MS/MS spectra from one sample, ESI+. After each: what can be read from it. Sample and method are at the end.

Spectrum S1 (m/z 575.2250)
149.0595; 136 C9H9O2+
261.1080; 536 C13H18NaO4+
262.0834; 49
313.2753; 51
337.1033; 999 C18H18NaO5+
338.1071; 194
Annotation?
Best ion formula, uncertain: C31H36NaO9+. Observed at 6.4 min.

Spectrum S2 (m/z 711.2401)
149.0600; 46 C9H9O2+
163.0769; 93
188.0730; 42
219.1774; 41
231.0614; 86 C11H12NaO4+
245.0765; 911 C12H14NaO4+
246.0841; 131
261.1056; 40
337.1029; 999 C18H18NaO5+
338.1108; 91
365.1354; 250
366.1387; 126
367.1396; 48
395.1078; 74 C20H20NaO7+
397.1202; 334 C27H18NaO2+
397.2531; 46 C29H33O+
398.1400; 48
399.0740; 42
407.2088; 41
469.2402; 46
492.1735; 40
709.3002; 47
Which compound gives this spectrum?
Best ion formula, uncertain: C38H40NaO12+. A better scan would help confirm this. Observed at 6.7 min.

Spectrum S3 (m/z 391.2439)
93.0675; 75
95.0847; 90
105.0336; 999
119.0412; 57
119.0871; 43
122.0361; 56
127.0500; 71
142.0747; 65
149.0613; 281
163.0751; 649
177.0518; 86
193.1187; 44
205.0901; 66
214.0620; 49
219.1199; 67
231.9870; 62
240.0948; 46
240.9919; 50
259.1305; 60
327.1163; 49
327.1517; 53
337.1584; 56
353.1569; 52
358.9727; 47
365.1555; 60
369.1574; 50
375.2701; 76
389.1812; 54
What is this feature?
Low-mass fragments fit 127.0500 C5H7N2O2+, 95.0847 C7H11+. Observed at 6.7 min.

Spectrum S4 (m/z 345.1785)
91.0556; 306
105.0330; 722 C7H5O+
106.0395; 93
109.0664; 47
119.0485; 999 C8H7O+
120.0532; 140
149.0333; 40 C7H5N2O2+
149.0585; 557 C9H9O2+
163.0748; 820 C10H11O2+
164.0785; 161
Best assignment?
Best ion formula, uncertain: C19H25N2O4+. Observed at 6.7 min.

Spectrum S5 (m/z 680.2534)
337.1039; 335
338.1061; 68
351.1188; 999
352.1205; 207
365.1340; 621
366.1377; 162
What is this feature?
Candidate ion formulas, none certain: C30H43NNaO15+ 0.13. Observed at 6.7 min.

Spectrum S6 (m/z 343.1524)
77.0398; 49
91.0527; 45
105.0338; 999 C7H5O+
105.0586; 56
107.0399; 63
119.0489; 270 C8H7O+
149.0609; 89
163.0745; 798 C10H11O2+
163.1095; 157
163.1315; 58
164.0754; 41
165.0816; 42
173.1097; 70
188.0255; 51
207.0490; 52
283.9835; 41
289.1129; 47
297.1768; 42
Which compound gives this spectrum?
Likely Di(propylene glycol) dibenzoate, CC(COCC(C)OC(=O)c1ccccc1)OC(=O)c1ccccc1 or a close isomer (C20H22O5, [M+H]+). Observed at 6.7 min.
Ranked candidates for C20H22O5 [M+H]+: Di(propylene glycol) dibenzoate, CC(COCC(C)OC(=O)c1ccccc1)OC(=O)c1ccccc1: 42% | 3-(2-benzoyloxypropoxy)propyl benzoate, CC(COCCCOC(=O)c1ccccc1)OC(=O)c1ccccc1: 16% | 2-(2-benzoyloxypropoxy)propyl benzoate, CC(COC(=O)c1ccccc1)OCC(C)OC(=O)c1ccccc1: 12% | 3-(3-benzoyloxypropoxy)propyl benzoate, O=C(OCCCOCCCOC(=O)c1ccccc1)c1ccccc1: 7% | other: 23%

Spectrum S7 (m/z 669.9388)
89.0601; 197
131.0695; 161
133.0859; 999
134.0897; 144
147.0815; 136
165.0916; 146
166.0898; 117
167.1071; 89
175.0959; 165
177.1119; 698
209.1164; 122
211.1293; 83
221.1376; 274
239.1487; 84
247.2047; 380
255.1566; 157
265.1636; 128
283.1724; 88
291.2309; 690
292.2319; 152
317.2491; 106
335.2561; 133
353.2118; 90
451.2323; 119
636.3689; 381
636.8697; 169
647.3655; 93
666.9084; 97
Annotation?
Low-mass fragments fit 167.1071 C10H15O2+, 133.0859 C6H13O3+, 89.0601 C4H9O2+. Commonly read as 133.0859 (polyethylene glycol unit), 89.0601 (polyethylene glycol unit), though other structures fit. Observed at 7.0 min.

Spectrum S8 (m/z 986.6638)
89.0591; 53 C4H9O2+
133.0846; 174 C6H13O3+
134.0870; 50
163.0773; 182
175.0969; 83 C8H15O4+
177.1113; 260 C8H17O4+
219.1171; 71 C17H15+
221.1409; 70 C13H19NO2+•
247.2052; 116 C17H27O+
283.1794; 58
291.2308; 170 C19H31O2+
292.2282; 54
309.1850; 45 C21H25O2+
327.1966; 43 C24H25N+•
335.2518; 78
365.1362; 54 C22H21O5+
397.2410; 59 C18H37O9+
441.2649; 50 C30H35NO2+•
445.3647; 44 C29H49O3+
445.3907; 57 C29H51NO2+•
461.3582; 44
659.3426; 103
663.3691; 66
691.3146; 127
969.6390; 120
970.6473; 104
971.6437; 60
986.6606; 999 C49H96NO18+ precursor
Which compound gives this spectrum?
Best ion formula, uncertain: C49H96NO18+. A better scan would help confirm this. Observed at 7.1 min.

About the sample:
Species: Homo sapiens
MS platform: maXis
Study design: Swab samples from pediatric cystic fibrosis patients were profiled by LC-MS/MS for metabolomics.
Method: maXis LC-MS/MS
Clinical group: pediatric cystic fibrosis
Title: Pediatric CF samples
